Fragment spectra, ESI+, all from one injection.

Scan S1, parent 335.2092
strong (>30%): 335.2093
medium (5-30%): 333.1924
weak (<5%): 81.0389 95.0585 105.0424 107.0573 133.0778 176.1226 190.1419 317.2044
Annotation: Unknown. It comes off at 4.5 min.

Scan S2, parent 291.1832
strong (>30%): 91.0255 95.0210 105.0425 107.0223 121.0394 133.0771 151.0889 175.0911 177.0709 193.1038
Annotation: Not annotated. It comes off at 4.7 min.

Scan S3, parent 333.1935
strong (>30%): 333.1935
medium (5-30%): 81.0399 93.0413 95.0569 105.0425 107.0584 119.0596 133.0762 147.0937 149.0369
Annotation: Tentative composition C17H25N4O3+. This scan alone may not settle the call. It comes off at 4.7 min.

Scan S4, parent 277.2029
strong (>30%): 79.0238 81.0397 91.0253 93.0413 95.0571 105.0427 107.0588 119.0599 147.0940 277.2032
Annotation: Small ions: 119.0599 C7H7N2+. It comes off at 4.7 min.

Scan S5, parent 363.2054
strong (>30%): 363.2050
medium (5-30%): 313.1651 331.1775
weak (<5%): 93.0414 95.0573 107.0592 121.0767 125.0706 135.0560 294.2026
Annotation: Neutral losses: CH4O to 331.1775. It comes off at 4.7 min.

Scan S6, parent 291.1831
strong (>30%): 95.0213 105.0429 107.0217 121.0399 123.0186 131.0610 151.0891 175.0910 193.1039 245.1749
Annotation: Small ions: 123.0186 C5H3N2O2+. It comes off at 4.7 min.

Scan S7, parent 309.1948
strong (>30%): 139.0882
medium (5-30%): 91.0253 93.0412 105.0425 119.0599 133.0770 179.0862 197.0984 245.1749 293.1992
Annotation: Small ions: 119.0599 C7H7N2+. It comes off at 4.8 min.

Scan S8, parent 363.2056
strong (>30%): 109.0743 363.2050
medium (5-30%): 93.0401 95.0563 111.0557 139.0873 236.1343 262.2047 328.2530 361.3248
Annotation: Small ions: 139.0873 C7H11N2O+, 111.0557 C5H7N2O+. It comes off at 4.8 min.

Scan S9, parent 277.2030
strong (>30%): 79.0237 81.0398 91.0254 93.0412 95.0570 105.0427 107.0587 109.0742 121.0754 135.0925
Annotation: Small ions: 121.0754 C7H9N2+. It comes off at 4.8 min.

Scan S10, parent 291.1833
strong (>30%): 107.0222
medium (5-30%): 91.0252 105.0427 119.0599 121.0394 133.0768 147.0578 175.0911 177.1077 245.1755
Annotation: Small ions: 119.0599 C7H7N2+. It comes off at 4.8 min.

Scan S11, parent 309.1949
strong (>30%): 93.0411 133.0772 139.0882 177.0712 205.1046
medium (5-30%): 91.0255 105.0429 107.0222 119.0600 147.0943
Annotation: Small ions: 119.0600 C7H7N2+. It comes off at 4.8 min.

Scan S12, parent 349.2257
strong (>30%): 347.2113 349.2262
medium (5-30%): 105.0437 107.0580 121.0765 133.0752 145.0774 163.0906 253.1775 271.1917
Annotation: Small ions: 133.0752 C8H9N2+, 121.0765 C7H9N2+. It comes off at 4.9 min.

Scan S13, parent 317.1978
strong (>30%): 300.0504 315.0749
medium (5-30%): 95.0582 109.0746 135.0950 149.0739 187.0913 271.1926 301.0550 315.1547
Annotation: Neutral losses: CH2O2 to 271.1926. It comes off at 4.9 min.

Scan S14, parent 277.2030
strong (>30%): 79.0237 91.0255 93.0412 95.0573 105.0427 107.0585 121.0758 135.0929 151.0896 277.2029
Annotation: Small ions: 121.0758 C7H9N2+. It comes off at 5.1 min.

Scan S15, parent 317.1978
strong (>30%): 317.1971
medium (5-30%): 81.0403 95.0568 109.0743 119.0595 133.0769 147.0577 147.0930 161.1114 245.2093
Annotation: Not annotated. It comes off at 5.2 min.

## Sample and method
Source: Cortinarius athabascus
MS platform: impact HD
This injection: extract: methanol; material: mushroom fruiting body tissue; setting: wild collected, mushroom festival, rural
Dataset: Mount Pisgah Mushrooms 2019 Samples
